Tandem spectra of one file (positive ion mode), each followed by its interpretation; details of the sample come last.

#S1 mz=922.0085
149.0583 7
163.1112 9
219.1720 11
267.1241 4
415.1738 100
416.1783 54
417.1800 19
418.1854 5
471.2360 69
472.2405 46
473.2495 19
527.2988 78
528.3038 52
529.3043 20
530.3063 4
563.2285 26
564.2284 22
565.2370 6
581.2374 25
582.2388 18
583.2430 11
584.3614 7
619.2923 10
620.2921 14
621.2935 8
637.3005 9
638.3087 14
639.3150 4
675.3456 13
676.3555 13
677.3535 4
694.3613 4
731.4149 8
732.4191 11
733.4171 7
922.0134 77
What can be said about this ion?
Reads as siloxane background ion. This scan alone may not settle the call. (p = 0.93). Retention time: 8.5 min.

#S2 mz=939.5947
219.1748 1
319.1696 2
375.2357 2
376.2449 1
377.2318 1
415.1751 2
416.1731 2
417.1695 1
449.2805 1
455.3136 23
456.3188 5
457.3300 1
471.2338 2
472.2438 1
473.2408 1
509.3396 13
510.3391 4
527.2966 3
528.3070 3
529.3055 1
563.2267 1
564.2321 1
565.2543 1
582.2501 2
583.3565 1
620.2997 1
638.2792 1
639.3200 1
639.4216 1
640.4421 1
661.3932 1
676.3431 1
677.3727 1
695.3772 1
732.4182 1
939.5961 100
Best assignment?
Tentatively CC(C)(C)c1cc(CCC(=O)OCC(CO)(COC(=O)CCc2cc(C(C)(C)C)c(O)c(C(C)(C)C)c2)COC(=O)CCc2cc(C(C)(C)C)c(O)c(C(C)(C)C)c2)cc(C(C)(C)C)c1O (C56H84O10, [M+Na]+). Another ion of the same compound would help confirm this. (p = 0.63). Retention time: 8.6 min.
Peaks: 939.5961 = precursor | 527.2966 = C29H44NaO7+ | 415.1751 = C23H27O7+ | 375.2357 = C17H36NaO7+ | 319.1696 = C22H23O2+

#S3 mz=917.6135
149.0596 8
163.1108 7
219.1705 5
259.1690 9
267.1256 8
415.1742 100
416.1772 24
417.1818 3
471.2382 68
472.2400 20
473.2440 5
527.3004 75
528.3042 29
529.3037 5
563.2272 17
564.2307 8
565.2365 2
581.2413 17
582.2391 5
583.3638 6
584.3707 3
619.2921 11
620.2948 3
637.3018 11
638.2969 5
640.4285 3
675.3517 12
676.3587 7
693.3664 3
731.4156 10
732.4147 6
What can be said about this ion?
Tentatively CC(C)(C)c1cc(CCC(=O)OCC(CO)(COC(=O)CCc2cc(C(C)(C)C)c(O)c(C(C)(C)C)c2)COC(=O)CCc2cc(C(C)(C)C)c(O)c(C(C)(C)C)c2)cc(C(C)(C)C)c1O (C56H84O10, [M+H]+). This scan alone may not settle the call. (p = 0.68). Retention time: 8.6 min.
Peaks: 731.4156 = C44H59O9+ (C12H26O lost) | 675.3517 = C40H51O9+ | 637.3018 = C36H45O10+ | 619.2921 = C36H43O9+ | 583.3638 = C35H51O7+ | 563.2272 = C32H35O9+ | 527.3004 = C31H43O7+ | 471.2382 = C27H35O7+ | 415.1742 = C23H27O7+ | 259.1690 = C17H23O2+ | 163.1108 = C11H15O+ | 149.0596 = C9H9O2+
Ranked candidates for C56H84O10 [M+H]+: CC(C)(C)c1cc(CCC(=O)OCC(CO)(COC(=O)CCc2cc(C(C)(C)C)c(O)c(C(C)(C)C)c2)COC(=O)CCc2cc(C(C)(C)C)c(O)c(C(C)(C)C)c2)cc(C(C)(C)C)c1O: 68% | other: 32%

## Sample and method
Acquired on: maXis
Method: positive ESI, C18, maXis qTOF
Run type: standard
Material: hyodeoxycholic acid standard
Title: BileAcid - AnimalExtracts 88 positive
Tags: bile acid, animal extract
MassIVE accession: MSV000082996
